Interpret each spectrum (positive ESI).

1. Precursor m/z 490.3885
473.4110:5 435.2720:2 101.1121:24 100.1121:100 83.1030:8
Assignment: Tentative composition C30H52NO4+. Elutes at 1137 s.
Peaks: 100.1121 C6H14N+

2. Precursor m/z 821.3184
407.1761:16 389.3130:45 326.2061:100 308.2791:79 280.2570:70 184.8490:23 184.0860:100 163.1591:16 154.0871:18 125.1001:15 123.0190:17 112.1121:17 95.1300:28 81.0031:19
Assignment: No confident formula. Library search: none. Elutes at 1144 s.

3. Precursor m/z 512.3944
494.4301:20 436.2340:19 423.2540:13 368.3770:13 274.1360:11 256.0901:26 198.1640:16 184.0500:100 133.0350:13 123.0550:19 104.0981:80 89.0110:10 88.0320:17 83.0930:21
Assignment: No confident formula. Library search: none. Elutes at 1132 s.

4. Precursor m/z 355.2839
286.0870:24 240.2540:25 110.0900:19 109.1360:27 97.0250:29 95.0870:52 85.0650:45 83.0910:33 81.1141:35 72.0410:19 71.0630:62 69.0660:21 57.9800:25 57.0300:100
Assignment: Tentative composition C21H39O4+. Some main peaks are unassigned, so the spectrum may be mixed. Elutes at 1128 s.

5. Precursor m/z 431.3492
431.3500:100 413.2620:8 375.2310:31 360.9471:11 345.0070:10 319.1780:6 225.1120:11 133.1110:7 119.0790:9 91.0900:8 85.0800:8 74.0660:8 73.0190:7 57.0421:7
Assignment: No confident formula. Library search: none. Elutes at 1142 s.

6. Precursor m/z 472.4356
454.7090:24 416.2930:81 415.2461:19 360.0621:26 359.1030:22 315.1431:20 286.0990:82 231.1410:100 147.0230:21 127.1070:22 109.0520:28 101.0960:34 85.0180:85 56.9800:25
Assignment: No confident formula. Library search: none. Elutes at 1147 s.

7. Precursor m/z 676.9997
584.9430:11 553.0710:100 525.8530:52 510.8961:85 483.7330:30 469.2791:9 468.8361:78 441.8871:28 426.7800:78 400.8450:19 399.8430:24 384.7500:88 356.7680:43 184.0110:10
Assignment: Reads as inorganic or metal-containing ion. Elutes at 1132 s.

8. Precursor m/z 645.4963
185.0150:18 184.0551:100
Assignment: Composition C35H70N2O6P+; not identified further. A better scan would help confirm this. Some main peaks are unassigned, so the spectrum may be mixed. Elutes at 1147 s.

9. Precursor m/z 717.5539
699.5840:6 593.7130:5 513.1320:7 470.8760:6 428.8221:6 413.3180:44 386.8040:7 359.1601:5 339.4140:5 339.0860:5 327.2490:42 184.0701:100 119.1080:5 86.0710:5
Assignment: Tentative composition C39H78N2O7P+. Elutes at 1141 s.

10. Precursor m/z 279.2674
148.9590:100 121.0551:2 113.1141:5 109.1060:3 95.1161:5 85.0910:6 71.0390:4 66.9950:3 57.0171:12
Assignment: Tentative composition C19H35O+. Another ion of the same compound would help confirm this. Some main peaks are unassigned, so the spectrum may be mixed. Elutes at 1133 s.

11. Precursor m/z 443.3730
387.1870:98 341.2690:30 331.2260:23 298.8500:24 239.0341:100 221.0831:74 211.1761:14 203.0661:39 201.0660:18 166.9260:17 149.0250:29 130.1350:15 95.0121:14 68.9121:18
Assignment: No confident formula. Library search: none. Elutes at 1145 s.

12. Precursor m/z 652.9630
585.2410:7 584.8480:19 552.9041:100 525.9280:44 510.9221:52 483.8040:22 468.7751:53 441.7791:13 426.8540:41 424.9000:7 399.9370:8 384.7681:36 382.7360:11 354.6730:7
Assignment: Reads as inorganic or metal-containing ion. Elutes at 1141 s.

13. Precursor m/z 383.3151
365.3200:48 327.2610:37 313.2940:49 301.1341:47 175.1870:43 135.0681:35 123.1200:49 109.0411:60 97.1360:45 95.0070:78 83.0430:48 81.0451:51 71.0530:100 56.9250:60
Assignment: No confident formula. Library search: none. Elutes at 1148 s.

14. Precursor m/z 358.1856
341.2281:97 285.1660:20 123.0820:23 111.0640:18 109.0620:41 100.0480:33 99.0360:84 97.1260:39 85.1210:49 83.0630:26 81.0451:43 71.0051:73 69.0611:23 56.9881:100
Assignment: No confident formula. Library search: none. Elutes at 1138 s.

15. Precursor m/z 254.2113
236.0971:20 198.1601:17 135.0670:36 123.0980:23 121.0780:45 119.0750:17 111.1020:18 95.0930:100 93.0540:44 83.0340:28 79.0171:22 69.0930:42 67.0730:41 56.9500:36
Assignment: Tentative composition C15H28NO2+. Some main peaks are unassigned, so the spectrum may be mixed. Elutes at 1136 s.

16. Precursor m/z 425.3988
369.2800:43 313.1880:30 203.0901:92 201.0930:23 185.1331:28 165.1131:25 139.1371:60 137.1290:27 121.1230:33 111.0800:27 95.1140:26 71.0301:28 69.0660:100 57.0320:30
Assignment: No confident formula. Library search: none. Elutes at 1128 s.

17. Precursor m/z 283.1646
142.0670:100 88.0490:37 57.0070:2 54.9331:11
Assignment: Tentative composition C14H23N2O4+. A better scan would help confirm this. Some main peaks are unassigned, so the spectrum may be mixed. Elutes at 1138 s.

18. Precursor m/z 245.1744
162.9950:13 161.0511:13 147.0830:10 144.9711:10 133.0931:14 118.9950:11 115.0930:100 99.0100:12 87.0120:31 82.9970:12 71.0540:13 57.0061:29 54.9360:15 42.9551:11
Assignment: No confident formula. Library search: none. Elutes at 1142 s.

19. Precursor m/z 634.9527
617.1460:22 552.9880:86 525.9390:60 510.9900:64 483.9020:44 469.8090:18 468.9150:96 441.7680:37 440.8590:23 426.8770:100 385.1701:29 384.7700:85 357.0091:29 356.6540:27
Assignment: Reads as inorganic or metal-containing ion. Elutes at 1147 s.

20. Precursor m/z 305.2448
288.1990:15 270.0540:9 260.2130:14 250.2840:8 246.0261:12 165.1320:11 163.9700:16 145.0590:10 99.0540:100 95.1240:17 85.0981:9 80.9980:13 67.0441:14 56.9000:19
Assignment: No confident formula. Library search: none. Elutes at 1130 s.

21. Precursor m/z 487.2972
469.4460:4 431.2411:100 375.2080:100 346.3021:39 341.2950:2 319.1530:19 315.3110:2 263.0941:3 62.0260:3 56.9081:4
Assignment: Tentative composition C29H44O4P+. Elutes at 1132 s.

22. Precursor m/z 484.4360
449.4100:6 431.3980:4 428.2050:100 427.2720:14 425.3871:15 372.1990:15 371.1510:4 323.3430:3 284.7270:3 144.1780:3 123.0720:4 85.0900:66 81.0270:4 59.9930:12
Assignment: Tentative composition C29H58NO4+. Elutes at 1135 s.

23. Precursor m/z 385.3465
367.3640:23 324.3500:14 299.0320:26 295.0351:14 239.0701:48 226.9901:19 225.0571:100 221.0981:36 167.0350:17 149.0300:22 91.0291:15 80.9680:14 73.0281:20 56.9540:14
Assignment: No confident formula. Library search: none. Elutes at 1131 s.

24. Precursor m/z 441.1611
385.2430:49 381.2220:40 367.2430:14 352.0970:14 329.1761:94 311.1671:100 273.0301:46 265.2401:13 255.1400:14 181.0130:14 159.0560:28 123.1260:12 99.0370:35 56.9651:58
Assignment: No confident formula. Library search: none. Elutes at 1143 s.

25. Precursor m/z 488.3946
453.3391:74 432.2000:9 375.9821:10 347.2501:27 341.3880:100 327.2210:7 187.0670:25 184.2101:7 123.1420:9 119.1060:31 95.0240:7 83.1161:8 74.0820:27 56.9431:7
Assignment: No confident formula. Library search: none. Elutes at 1147 s.

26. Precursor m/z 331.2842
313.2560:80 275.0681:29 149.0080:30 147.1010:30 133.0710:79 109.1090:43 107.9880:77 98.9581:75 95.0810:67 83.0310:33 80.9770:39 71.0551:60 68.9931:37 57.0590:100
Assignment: No confident formula. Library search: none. Elutes at 1131 s.

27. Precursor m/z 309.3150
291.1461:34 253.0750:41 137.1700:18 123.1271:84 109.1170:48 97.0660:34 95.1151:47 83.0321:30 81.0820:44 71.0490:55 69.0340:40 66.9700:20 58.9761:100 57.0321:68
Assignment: No confident formula. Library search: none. Elutes at 1129 s.

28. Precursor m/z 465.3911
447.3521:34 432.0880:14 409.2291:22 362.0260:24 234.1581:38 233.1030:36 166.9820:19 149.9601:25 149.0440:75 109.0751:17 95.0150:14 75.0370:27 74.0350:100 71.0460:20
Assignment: No confident formula. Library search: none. Elutes at 1144 s.

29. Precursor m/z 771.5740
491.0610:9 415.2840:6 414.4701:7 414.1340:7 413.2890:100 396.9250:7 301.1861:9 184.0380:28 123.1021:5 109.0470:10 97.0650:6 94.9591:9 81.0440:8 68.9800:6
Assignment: No confident formula. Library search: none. Elutes at 1141 s.

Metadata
Sample origin: Homo sapiens
Instrument: Orbitrap Eclipse
Study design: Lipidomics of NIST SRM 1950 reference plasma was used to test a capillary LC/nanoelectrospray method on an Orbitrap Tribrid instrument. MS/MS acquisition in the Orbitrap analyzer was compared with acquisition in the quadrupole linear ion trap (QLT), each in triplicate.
Preparation in this study: NIST SRM 1950 plasma lipid extract, capillary nanoLC, nanoelectrospray, Orbitrap Eclipse; data-dependent MS/MS acquired in Orbitrap or linear ion trap.
Material: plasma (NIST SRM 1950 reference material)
Method: MS/MS in quadrupole linear ion trap
Title: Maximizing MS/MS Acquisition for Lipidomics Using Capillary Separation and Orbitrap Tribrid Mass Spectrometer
Keywords: lipidomics, nanoLC, tribrid instrument
